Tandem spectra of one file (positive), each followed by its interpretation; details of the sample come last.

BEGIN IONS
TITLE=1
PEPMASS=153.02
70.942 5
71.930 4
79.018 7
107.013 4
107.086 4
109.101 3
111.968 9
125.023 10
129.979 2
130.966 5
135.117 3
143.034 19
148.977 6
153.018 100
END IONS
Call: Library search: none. Formula: undetermined. Fragments with one fitting formula: 125.023 C6H5O3+, 79.018 C5H3O+. Retention 2.8 min.

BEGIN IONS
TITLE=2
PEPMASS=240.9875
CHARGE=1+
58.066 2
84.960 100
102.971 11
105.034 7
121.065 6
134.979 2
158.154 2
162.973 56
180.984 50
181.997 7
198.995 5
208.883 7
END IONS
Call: Reads as inorganic or metal-containing ion. Retention 2.9 min.

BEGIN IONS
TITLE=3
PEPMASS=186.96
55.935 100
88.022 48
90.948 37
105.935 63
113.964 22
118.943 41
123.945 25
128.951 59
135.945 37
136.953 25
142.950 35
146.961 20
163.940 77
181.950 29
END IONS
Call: Reads as inorganic or metal-containing ion. Retention 2.8 min.

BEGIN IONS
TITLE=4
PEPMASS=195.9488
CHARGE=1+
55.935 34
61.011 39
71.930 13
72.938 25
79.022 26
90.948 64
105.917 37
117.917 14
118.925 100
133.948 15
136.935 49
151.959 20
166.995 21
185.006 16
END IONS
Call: Reads as inorganic or metal-containing ion. Retention 2.8 min.

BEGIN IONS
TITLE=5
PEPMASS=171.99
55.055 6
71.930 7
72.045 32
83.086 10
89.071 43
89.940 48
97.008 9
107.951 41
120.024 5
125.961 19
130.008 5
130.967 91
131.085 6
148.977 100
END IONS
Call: Reads as inorganic or metal-containing ion. Retention 2.9 min.

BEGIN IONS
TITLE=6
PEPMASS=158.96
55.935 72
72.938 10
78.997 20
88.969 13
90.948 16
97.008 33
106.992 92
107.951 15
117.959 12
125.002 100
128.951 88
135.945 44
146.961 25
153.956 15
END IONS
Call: Reads as inorganic or metal-containing ion. Retention 2.8 min.

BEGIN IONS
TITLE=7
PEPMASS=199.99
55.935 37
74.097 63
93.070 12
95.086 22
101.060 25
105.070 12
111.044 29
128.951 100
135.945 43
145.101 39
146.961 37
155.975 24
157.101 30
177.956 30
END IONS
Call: Probably not a sample metabolite as such: iron adduct ion, FeC4H13O3Cl+. Retention 3.0 min.

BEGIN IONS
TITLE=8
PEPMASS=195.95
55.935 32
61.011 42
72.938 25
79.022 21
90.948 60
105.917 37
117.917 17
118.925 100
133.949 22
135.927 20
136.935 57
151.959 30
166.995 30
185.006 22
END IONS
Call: Reads as inorganic or metal-containing ion. Retention 2.9 min.

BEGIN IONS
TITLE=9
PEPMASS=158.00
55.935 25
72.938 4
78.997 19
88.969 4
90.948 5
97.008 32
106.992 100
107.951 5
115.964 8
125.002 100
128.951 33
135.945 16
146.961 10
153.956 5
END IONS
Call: Reads as inorganic or metal-containing ion. Retention 2.9 min.

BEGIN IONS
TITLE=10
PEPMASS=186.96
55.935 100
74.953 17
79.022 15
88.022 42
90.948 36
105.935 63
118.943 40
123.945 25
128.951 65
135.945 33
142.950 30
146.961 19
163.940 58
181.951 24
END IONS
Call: Reads as inorganic or metal-containing ion. Retention 2.9 min.

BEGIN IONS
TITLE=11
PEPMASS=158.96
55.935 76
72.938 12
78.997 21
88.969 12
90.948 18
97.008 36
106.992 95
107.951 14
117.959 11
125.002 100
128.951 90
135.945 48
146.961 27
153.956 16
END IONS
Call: Reads as inorganic or metal-containing ion. Retention 2.8 min.

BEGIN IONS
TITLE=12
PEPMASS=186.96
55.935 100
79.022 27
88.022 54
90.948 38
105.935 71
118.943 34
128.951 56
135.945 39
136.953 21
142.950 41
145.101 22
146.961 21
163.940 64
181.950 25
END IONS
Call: Reads as inorganic or metal-containing ion. Retention 2.8 min.

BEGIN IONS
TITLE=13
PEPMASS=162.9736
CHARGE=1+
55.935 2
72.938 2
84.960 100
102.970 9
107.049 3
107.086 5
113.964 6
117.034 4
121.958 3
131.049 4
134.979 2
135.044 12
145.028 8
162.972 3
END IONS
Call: Reads as inorganic or metal-containing ion. Retention 2.9 min.

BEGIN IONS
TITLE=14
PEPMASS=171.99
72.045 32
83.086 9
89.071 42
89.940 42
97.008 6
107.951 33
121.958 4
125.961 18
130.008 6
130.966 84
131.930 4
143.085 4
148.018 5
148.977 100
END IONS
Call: Reads as inorganic or metal-containing ion. Retention 2.9 min.

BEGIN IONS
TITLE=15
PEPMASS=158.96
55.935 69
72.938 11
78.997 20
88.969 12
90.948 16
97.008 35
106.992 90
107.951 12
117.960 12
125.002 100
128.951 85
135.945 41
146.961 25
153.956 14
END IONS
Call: Reads as inorganic or metal-containing ion. Retention 2.9 min.

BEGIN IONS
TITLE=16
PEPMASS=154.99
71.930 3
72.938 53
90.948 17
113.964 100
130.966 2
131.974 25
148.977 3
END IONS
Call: Reads as inorganic or metal-containing ion. Retention 2.9 min.

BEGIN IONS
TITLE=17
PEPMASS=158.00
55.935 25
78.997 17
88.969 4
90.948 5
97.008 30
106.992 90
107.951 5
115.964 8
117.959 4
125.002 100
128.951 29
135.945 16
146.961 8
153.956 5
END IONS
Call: Reads as inorganic or metal-containing ion. Retention 2.8 min.

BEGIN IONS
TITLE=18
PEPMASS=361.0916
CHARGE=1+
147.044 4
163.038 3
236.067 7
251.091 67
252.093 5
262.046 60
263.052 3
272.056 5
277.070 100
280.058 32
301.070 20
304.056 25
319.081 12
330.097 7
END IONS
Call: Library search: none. Formula: undetermined. Retention 2.8 min.

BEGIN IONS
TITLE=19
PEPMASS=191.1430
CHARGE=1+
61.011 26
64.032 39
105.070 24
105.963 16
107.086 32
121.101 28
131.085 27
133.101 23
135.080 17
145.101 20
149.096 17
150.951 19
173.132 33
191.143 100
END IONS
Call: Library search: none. Formula: undetermined. Fragments with one fitting formula: 173.132 C13H17+, 149.096 C10H13O+, 133.101 C10H13+, 131.085 C10H11+, 121.101 C9H13+, 107.086 C8H11+, 105.070 C8H9+. Retention 2.8 min.

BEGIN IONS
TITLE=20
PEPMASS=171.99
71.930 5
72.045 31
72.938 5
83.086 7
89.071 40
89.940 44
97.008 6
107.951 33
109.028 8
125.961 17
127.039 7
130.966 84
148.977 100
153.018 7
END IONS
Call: Reads as inorganic or metal-containing ion. Retention 2.8 min.

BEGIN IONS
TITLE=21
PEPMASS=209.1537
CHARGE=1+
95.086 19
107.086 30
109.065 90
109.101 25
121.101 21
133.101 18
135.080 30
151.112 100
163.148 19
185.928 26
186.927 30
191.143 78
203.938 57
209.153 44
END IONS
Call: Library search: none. Formula: undetermined. Fragments with one fitting formula: 163.148 C12H19+, 151.112 C10H15O+, 121.101 C9H13+, 109.101 C8H13+, 109.065 C7H9O+, 107.086 C8H11+, 95.086 C7H11+. Retention 3.0 min.

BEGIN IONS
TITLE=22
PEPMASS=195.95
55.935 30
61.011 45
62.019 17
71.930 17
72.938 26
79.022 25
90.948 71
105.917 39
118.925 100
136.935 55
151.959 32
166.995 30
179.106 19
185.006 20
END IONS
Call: Reads as inorganic or metal-containing ion. Retention 2.9 min.

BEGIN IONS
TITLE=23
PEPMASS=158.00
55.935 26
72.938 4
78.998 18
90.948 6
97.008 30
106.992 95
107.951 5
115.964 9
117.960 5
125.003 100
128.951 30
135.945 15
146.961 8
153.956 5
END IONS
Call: Reads as inorganic or metal-containing ion. Retention 2.9 min.

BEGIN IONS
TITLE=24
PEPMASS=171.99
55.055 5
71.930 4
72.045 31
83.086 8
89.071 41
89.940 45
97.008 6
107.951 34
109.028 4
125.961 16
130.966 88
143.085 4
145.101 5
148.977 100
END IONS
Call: Reads as inorganic or metal-containing ion. Retention 2.7 min.

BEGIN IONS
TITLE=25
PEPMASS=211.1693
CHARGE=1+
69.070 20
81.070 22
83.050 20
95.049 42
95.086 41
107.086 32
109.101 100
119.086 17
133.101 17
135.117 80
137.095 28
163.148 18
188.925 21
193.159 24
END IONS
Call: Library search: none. Formula: undetermined. Fragments with one fitting formula: 135.117 C10H15+, 109.101 C8H13+, 107.086 C8H11+, 95.086 C7H11+, 95.049 C6H7O+, 83.050 C5H7O+, 81.070 C6H9+, 69.070 C5H9+. Retention 2.8 min.

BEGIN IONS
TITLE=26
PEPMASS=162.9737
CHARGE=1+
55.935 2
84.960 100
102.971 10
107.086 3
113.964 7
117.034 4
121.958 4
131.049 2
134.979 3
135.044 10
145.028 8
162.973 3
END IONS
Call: Reads as inorganic or metal-containing ion. Retention 2.9 min.

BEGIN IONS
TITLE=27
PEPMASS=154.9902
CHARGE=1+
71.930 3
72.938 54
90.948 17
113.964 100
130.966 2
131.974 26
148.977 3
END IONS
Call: Reads as inorganic or metal-containing ion. Retention 2.8 min.

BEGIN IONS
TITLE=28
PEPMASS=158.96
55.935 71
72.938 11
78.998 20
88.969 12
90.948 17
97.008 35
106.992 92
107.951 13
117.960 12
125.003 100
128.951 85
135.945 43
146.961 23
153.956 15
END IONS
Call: Reads as inorganic or metal-containing ion. Retention 2.9 min.

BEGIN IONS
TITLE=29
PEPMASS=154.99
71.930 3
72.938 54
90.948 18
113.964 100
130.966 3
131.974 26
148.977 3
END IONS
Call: Reads as inorganic or metal-containing ion. Retention 2.7 min.

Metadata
Source: Euphorbiaceae
Acquired on: Q-Exactive Plus
Preparation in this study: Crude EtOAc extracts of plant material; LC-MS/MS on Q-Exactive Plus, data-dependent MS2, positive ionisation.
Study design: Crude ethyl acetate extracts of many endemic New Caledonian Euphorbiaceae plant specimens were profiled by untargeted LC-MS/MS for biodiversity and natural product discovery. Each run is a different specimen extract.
Method: Q-Exactive Plus, ddMS2, positive mode
Extract: ethyl acetate
Setting: New Caledonia
Material: plant crude extract
Study: New Caledonian Euphorbiaceae part2
